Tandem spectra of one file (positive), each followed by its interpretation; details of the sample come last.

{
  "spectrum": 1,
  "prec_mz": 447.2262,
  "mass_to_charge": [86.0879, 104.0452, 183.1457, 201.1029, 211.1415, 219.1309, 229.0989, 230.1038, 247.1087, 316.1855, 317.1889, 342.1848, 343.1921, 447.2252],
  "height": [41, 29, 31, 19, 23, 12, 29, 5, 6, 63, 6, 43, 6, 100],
  "annotation": ["", "", "", "C12H13N2O+", "", "", "", "", "C10H19N2O3S+", "", "", "C16H28N3O3S+", "", "precursor"]
}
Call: Tentative composition C19H35N4O6S+. Retention 2.2 min.

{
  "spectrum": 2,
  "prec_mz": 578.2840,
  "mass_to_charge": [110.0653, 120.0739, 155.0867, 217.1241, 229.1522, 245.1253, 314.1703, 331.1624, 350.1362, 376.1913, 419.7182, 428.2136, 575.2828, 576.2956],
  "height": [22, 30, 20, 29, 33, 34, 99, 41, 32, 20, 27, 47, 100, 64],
  "annotation": ["", "", "", "C11H21O2S+", "", "", "C14H24N3O5+", "", "C13H24N3O6S+", "", "", "", "", ""]
}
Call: Ion C24H44N5O9S+, likely [M+H]+ of C24H43N5O9S; structure open. A better scan would help confirm this. Retention 2.2 min.

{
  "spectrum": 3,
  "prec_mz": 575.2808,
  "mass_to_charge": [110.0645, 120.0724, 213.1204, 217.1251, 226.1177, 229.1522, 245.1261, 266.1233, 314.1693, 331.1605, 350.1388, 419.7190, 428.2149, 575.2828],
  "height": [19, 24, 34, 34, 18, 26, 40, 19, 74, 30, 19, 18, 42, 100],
  "annotation": ["", "", "C5H17N4O5+", "", "C10H16N3O3+", "", "", "", "C14H24N3O5+", "C13H23N4O6+", "C21H20NO4+", "", "", "precursor"]
}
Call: [M+H]+ of C27H38N6O8; a weak lead is NC(=O)CCC(NC(=O)C1CCCN1C(=O)C1CCCN1C(=O)C(N)Cc1ccccc1)C(=O)NC(CO)C(=O)O or something close to it. Likely class: Polypeptides. Retention 2.2 min.
Structure candidates for C27H38N6O8 [M+H]+, most likely first: NC(=O)CCC(NC(=O)C1CCCN1C(=O)C1CCCN1C(=O)C(N)Cc1ccccc1)C(=O)NC(CO)C(=O)O: 69% | none of these: 31%

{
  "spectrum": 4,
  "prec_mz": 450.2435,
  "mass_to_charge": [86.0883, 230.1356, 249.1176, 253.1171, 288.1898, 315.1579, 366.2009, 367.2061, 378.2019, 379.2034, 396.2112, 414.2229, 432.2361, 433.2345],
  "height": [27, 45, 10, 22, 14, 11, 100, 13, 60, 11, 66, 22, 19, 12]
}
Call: Losses from the precursor: 2 H2O to 414.2229, 3 H2O to 396.2112, C6H10O5 to 288.1898. No formula scored well. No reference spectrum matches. Retention 2.2 min.

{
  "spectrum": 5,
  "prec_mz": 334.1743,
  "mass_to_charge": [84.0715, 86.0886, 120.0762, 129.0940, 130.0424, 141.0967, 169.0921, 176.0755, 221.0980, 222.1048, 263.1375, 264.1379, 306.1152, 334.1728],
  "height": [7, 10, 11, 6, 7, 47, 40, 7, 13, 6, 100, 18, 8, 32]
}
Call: Ion C17H24N3O4+, likely [M+H]+ of C17H23N3O4; structure open. Retention 2.2 min.

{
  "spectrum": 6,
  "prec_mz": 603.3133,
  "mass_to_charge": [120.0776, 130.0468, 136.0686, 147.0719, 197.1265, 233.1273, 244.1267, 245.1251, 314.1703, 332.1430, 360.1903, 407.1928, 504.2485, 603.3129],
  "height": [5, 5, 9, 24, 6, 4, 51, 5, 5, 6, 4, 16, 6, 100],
  "annotation": ["", "", "", "", "", "C13H17N2O2+", "", "", "C14H24N3O5+", "C13H22N3O7+", "C19H26N3O4+", "", "", "precursor"]
}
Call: Ion C29H43N6O8+, likely [M+H]+ of C29H42N6O8; structure open. Retention 2.3 min.
Structure candidates for C29H42N6O8 [M+H]+, most likely first: CC(C)C(N)C(=O)N1CCCC1C(=O)NC(Cc1ccc(O)cc1)C(=O)N1CCCC1C(=O)NC(CCC(N)=O)C(=O)O: 38% | CC(C)C(NC(=O)C1CCCN1)C(=O)NC(Cc1ccc(O)cc1)C(=O)NC(CCC(N)=O)C(=O)N1CCCC1C(=O)O (in silico): 3% | none of these: 59%

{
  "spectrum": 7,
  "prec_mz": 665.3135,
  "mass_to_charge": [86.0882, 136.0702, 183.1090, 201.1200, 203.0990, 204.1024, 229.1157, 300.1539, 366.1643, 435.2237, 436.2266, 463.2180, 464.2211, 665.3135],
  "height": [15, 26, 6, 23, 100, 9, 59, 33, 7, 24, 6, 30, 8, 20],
  "annotation": ["", "", "C4H15N4O4+", "", "", "", "C8H15N5O3+•", "C13H22N3O5+", "C17H24N3O6+", "", "", "", "", "precursor"]
}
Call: Ion C30H45N6O11+, likely [M+H]+ of C30H44N6O11; structure open. Retention 2.3 min.

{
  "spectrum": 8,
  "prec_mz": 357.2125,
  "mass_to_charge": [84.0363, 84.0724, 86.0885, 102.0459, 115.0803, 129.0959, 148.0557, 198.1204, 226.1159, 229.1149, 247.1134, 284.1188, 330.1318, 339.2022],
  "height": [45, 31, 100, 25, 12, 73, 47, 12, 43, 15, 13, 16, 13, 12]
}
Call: Ion formula C16H29N4O5+; adduct and structure open. A better scan would help confirm this. Some main peaks are unassigned, so the spectrum may be mixed. Retention 2.3 min.

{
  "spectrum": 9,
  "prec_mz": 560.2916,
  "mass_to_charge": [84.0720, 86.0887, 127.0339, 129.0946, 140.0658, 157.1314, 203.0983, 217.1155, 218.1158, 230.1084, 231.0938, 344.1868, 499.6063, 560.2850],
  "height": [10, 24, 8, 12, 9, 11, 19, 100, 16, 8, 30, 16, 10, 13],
  "annotation": ["", "", "", "", "", "", "", "", "", "", "C4H15N4O7+", "", "", "precursor"]
}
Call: Ion C24H42N5O10+, likely [M+H]+ of C24H41N5O10; structure open. A better scan would help confirm this. Retention 2.3 min.
Structure candidates for C24H41N5O10 [M+H]+, most likely first: CCC(C)C(NC(=O)C(CCC(=O)O)NC(=O)C(N)C(C)O)C(=O)N1CCCC1C(=O)NC(C(=O)O)C(C)O (in silico): 11% | CC(C)CC(NC(=O)C(CCC(=O)O)NC(=O)C(N)C(C)O)C(=O)N1CCCC1C(=O)NC(C(=O)O)C(C)O (in silico): 7% | none of these: 82%

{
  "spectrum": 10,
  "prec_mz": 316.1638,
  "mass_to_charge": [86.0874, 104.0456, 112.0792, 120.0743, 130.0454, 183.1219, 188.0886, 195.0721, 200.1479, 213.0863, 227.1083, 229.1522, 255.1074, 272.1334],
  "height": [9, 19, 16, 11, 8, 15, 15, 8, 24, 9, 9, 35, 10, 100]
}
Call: No formula scored well. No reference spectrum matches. Retention 2.3 min.

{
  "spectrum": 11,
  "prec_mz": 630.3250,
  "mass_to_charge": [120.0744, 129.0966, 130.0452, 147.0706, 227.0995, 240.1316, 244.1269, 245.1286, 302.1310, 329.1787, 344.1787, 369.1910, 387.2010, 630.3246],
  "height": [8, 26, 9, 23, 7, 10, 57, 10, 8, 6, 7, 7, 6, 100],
  "annotation": ["", "", "", "", "", "", "", "", "C7H20N5O8+", "", "", "", "", "precursor"]
}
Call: Ion C30H44N7O8+, likely [M+H]+ of C30H43N7O8; structure open. A better scan would help confirm this. Retention 2.4 min.
Structure candidates for C30H43N7O8 [M+H]+, most likely first: NCCCCC(NC(=O)C1CCC(=O)N1)C(=O)NC(Cc1ccccc1)C(=O)N1CCCC1C(=O)NC(CCC(N)=O)C(=O)O (in silico): 17% | none of these: 83%

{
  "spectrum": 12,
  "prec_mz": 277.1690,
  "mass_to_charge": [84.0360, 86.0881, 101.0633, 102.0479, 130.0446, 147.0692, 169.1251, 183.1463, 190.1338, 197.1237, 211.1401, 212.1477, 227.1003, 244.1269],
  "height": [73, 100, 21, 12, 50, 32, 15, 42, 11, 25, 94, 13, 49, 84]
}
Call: Tentative composition C19H21N2+. A better scan would help confirm this. Some main peaks are unassigned, so the spectrum may be mixed. Retention 2.4 min.

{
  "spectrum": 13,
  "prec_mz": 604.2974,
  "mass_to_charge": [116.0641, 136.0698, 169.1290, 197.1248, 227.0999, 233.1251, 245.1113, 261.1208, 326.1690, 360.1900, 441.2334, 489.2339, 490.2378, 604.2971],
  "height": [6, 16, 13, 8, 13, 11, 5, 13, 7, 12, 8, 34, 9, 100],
  "annotation": ["", "", "", "C5H17N4O4+", "", "", "", "", "C15H24N3O5+", "C19H26N3O4+", "C20H33N4O7+", "C24H33N4O7+", "", "precursor"]
}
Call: [M+H]+ of C29H41N5O9; probably beta-casochemotide-1, CC(C)C(NC(=O)C1CCCN1C(=O)C(N)Cc1ccc(O)cc1)C(=O)NC(CCC(=O)O)C(=O)N1CCCC1C(=O)O or a near isomer. Likely class: Polypeptides. Retention 2.4 min.
Structure candidates for C29H41N5O9 [M+H]+, most likely first: beta-casochemotide-1, CC(C)C(NC(=O)C1CCCN1C(=O)C(N)Cc1ccc(O)cc1)C(=O)NC(CCC(=O)O)C(=O)N1CCCC1C(=O)O: 73% | none of these: 27%

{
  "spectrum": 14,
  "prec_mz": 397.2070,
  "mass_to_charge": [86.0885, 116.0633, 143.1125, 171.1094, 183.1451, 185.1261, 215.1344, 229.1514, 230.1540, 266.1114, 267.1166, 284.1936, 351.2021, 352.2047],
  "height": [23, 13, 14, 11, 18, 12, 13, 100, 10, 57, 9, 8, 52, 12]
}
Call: Ion C18H29N4O6+, likely [M+H]+ of C18H28N4O6; structure open. Retention 2.4 min.

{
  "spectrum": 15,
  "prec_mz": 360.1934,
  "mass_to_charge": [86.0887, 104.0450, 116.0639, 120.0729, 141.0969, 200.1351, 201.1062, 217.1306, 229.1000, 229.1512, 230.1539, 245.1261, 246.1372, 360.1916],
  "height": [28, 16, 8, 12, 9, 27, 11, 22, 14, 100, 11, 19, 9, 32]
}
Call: Tentative composition C16H30N3O4S+. Retention 2.4 min.

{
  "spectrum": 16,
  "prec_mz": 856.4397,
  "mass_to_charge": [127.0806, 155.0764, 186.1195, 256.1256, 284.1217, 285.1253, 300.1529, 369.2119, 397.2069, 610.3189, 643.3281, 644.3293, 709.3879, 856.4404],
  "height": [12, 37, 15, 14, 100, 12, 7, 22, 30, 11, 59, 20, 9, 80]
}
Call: Ion C37H62N9O14+, likely [M+H]+ of C37H61N9O14; structure open. Likely class: Carboxylic acids and derivatives. Retention 2.4 min.
Structure candidates for C37H61N9O14 [M+H]+, most likely first: CCC(C)C(NC(=O)C(CCC(=O)O)NC(=O)CNC(=O)C1CCCN1C(=O)C(NC(=O)C(N)CC(N)=O)C(C)C)C(=O)NC(C(=O)NC(CCC(=O)O)C(=O)O)C(C)C (in silico): 7% | CC(C)CC(NC(=O)C(CCC(=O)O)NC(=O)CNC(=O)C1CCCN1C(=O)C(NC(=O)C(N)CC(N)=O)C(C)C)C(=O)NC(C(=O)NC(CCC(=O)O)C(=O)O)C(C)C (in silico): 4% | none of these: 89%

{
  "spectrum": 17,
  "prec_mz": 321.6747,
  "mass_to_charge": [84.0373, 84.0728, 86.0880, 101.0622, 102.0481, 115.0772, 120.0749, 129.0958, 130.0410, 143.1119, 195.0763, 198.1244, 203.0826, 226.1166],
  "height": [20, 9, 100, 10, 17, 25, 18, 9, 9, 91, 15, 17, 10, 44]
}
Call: No formula scored well. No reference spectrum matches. Retention 2.4 min.

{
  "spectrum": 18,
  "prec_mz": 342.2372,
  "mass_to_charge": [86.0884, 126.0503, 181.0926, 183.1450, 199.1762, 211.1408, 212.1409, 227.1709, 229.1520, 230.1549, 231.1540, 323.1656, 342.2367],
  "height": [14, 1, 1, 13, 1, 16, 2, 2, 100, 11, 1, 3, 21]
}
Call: Ion formula C17H32N3O4+; adduct and structure open. A better scan would help confirm this. Some main peaks are unassigned, so the spectrum may be mixed. Retention 2.5 min.

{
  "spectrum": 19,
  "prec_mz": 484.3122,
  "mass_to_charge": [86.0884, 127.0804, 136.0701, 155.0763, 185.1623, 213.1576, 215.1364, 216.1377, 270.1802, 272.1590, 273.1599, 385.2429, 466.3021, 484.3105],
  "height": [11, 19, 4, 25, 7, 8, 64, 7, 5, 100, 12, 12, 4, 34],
  "annotation": ["", "", "", "", "", "", "", "", "C13H24N3O3+", "C12H22N3O4+", "", "C18H33N4O5+", "", "precursor"]
}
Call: [M+H]+ of C23H41N5O6; a weak lead is CC(C)CC(NC(=O)C(N)C(C)C)C(=O)NCC(=O)N1CCCC1C(=O)NC(C(=O)O)C(C)C or something close to it. Likely class: Polypeptides. Retention 2.5 min.
Structure candidates for C23H41N5O6 [M+H]+, most likely first: CC(C)CC(NC(=O)C(N)C(C)C)C(=O)NCC(=O)N1CCCC1C(=O)NC(C(=O)O)C(C)C: 20% | none of these: 80%

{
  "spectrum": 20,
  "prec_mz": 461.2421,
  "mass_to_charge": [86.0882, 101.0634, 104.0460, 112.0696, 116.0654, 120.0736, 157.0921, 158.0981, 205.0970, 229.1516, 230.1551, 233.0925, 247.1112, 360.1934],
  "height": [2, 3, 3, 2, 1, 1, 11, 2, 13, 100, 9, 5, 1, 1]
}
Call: Ion formula C20H37N4O6S+; adduct and structure open. Retention 2.5 min.

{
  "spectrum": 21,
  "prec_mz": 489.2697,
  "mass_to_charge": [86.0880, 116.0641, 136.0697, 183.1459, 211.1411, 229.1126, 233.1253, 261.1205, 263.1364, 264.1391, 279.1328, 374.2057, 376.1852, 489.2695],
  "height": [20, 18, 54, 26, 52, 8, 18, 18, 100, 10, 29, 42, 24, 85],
  "annotation": ["", "", "", "", "", "C5H17N4O6+", "", "", "C14H19N2O3+", "", "C14H19N2O4+", "C20H28N3O4+", "C19H26N3O5+", "precursor"]
}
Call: [M+H]+ of C25H36N4O6; a weak lead is CC(C)CC(N)C(=O)N1CCCC1C(=O)NC(Cc1ccc(O)cc1)C(=O)N1CCCC1C(=O)O or something close to it. Retention 2.5 min.
Structure candidates for C25H36N4O6 [M+H]+, most likely first: CC(C)CC(N)C(=O)N1CCCC1C(=O)NC(Cc1ccc(O)cc1)C(=O)N1CCCC1C(=O)O: 12% | none of these: 88%

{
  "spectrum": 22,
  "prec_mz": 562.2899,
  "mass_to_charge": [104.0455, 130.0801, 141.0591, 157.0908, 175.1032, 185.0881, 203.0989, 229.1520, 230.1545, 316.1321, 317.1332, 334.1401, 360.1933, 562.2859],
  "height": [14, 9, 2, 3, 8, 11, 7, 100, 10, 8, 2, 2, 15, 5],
  "annotation": ["", "", "", "", "", "", "", "", "", "C13H22N3O4S+", "", "", "C16H30N3O4S+", "precursor"]
}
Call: Ion C24H44N5O8S+, likely [M+H]+ of C24H43N5O8S; structure open. Retention 2.5 min.

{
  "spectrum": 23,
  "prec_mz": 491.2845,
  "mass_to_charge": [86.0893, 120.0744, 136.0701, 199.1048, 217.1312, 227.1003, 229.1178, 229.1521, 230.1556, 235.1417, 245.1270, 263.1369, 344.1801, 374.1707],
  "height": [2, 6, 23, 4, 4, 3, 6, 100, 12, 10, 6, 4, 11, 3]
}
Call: Ion C25H39N4O6+, likely [M+H]+ of C25H38N4O6; structure open. Some main peaks are unassigned, so the spectrum may be mixed. Retention 2.5 min.

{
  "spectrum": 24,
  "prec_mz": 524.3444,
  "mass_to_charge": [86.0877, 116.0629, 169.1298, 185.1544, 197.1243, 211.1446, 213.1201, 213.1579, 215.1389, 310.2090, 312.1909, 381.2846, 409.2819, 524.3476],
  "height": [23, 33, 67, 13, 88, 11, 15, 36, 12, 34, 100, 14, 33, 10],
  "annotation": ["", "C9H8+•", "", "C11H21O2+", "C5H17N4O4+", "C11H19N2O2+", "C5H17N4O5+", "", "C10H19N2O3+", "", "C15H26N3O4+", "C20H37N4O3+", "", "precursor"]
}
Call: [M+H]+ of C26H45N5O6; a weak lead is CC(C)CC(NC(=O)C(N)C(C)C)C(=O)N1CCCC1C(=O)NC(C(=O)N1CCCC1C(=O)O)C(C)C or something close to it. Retention 2.6 min.
Structure candidates for C26H45N5O6 [M+H]+, most likely first: CC(C)CC(NC(=O)C(N)C(C)C)C(=O)N1CCCC1C(=O)NC(C(=O)N1CCCC1C(=O)O)C(C)C: 17% | CCC(C)C(NC(=O)C(N)C(C)C)C(=O)N1CCCC1C(=O)NC(C(=O)N1CCCC1C(=O)O)C(C)C (in silico): 5% | CCC(C)C(N)C(=O)NC(C(=O)N1CCCC1C(=O)NC(C(=O)N1CCCC1C(=O)O)C(C)C)C(C)C (in silico): 4% | none of these: 74%

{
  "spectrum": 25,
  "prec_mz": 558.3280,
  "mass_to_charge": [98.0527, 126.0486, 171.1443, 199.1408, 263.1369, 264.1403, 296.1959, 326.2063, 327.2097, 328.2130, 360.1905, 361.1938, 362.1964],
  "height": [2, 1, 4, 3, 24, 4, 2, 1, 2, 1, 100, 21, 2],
  "annotation": ["", "", "", "", "", "", "", "", "", "", "C19H26N3O4+", "", ""]
}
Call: [M+H]+ of C29H43N5O6; probably CC(C)C(N)C(=O)NC(C(=O)N1CCCC1C(=O)N1CCCC1C(=O)NC(Cc1ccccc1)C(=O)O)C(C)C or a near isomer. Likely class: Polypeptides. Retention 2.6 min.
Structure candidates for C29H43N5O6 [M+H]+, most likely first: CC(C)C(N)C(=O)NC(C(=O)N1CCCC1C(=O)N1CCCC1C(=O)NC(Cc1ccccc1)C(=O)O)C(C)C: 77% | none of these: 23%

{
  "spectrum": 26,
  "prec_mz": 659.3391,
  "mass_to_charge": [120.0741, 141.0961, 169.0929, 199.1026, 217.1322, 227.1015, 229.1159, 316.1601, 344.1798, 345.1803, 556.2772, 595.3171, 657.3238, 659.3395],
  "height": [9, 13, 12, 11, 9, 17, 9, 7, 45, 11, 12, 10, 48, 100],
  "annotation": ["", "", "", "C4H15N4O5+", "C13H17N2O+", "C10H15N2O4+", "", "", "C15H26N3O6+", "", "C28H38N5O7+", "C28H45N5O9+•", "", "precursor"]
}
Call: Ion C32H47N6O9+, likely [M+H]+ of C32H46N6O9; structure open. Retention 2.6 min.
Structure candidates for C32H46N6O9 [M+H]+, most likely first: CC(N)C(=O)N1CCCC1C(=O)NC(Cc1ccccc1)C(=O)N1CCCC1C(=O)NC(CCC(=O)O)C(=O)NC(C(=O)O)C(C)C (in silico): 13% | none of these: 87%

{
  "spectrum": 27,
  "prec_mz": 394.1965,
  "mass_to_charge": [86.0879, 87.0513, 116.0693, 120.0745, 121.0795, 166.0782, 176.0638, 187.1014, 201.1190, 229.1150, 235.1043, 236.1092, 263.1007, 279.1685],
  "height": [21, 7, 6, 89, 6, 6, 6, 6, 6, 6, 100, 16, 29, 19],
  "annotation": ["", "", "C5H10NO2+", "", "", "", "", "", "", "", "", "", "C13H15N2O4+", "C15H23N2O3+"]
}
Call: Tentative composition C19H28N3O6+. Retention 2.6 min.

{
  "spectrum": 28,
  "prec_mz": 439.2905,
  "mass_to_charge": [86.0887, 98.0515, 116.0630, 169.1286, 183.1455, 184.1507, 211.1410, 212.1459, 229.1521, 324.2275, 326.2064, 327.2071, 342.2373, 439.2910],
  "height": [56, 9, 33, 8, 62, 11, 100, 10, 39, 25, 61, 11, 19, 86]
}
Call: Tentative composition C22H39N4O5+. Retention 2.6 min.

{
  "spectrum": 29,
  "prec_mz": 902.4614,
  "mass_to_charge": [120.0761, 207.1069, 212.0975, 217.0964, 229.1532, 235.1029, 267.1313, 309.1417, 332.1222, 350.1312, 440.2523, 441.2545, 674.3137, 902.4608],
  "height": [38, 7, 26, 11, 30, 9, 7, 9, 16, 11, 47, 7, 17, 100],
  "annotation": ["C3H10N3O2+", "", "", "C12H13N2O2+", "C11H21N2O3+", "", "", "", "", "", "", "", "", "precursor"]
}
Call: Tentative composition C42H64N9O13+. Retention 2.6 min.
Structure candidates for C42H63N9O13 [M+H]+, most likely first: CCC(C)C(NC(=O)C1CCCN1C(=O)C(CC(N)=O)NC(=O)C1CCCN1C(=O)C(NC(=O)C(CC(=O)O)NC(=O)C(CO)NC(=O)C(N)Cc1ccccc1)C(C)CC)C(=O)O: 19% | none of these: 81%

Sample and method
Organism listed for the study: Homo sapiens
Acquired on: maXis
Sample metadata: extract: SPE, 100% methanol elution; strain: Actinomyces sp. F0332; method: C18 reverse phase, positive ESI, maXis Impact HD; material: culture supernatant; medium: tryptic soy broth; setting: aerobic
Title: HMP cultures full set
